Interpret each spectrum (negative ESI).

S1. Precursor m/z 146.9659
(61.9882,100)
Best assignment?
Likely inorganic or metal-containing ion. This scan alone may not settle the call. Elutes at 2.3 min. CE 57.

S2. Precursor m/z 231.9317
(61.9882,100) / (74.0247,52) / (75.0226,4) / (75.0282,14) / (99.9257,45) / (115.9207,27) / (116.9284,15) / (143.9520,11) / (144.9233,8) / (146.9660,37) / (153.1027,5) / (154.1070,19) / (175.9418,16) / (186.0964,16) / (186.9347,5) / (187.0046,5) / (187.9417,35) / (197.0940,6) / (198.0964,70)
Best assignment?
Likely inorganic or metal-containing ion. The spectrum may be mixed. Elutes at 2.3 min. CE 57.

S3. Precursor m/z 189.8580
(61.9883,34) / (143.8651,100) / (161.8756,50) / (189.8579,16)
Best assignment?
Likely inorganic or metal-containing ion. This scan alone may not settle the call. Elutes at 2.3 min. CE 57.

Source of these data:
Sample origin: Homo sapiens
MS platform: Thermo Q Exactive HF hybrid Orbitrap
Preparation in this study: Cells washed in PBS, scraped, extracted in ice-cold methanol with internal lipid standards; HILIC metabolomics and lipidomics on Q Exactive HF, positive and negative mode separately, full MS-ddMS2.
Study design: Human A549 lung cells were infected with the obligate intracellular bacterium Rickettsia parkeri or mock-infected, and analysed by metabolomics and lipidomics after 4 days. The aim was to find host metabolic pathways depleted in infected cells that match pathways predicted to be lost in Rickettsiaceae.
Sample metadata: time: 4 days; strain: A549; material: A549 cells; treatment: mock infection (DMEM only)
Project: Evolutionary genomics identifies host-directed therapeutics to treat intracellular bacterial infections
